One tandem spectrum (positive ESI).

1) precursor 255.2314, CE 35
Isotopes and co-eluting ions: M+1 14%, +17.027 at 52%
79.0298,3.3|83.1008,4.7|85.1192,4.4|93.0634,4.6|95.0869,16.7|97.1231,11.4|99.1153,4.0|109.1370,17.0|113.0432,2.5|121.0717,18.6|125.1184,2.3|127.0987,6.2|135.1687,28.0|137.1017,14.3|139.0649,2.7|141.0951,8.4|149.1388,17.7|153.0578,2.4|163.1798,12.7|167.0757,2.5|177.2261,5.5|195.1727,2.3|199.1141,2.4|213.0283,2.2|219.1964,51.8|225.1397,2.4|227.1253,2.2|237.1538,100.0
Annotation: Best ion formula, uncertain: C16H31O2+. The call may need more than this one scan. Some main peaks are unassigned, so the spectrum may be mixed. RT = 15 s

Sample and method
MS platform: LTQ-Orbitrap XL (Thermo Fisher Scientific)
Run details: blank or medium control
Dataset: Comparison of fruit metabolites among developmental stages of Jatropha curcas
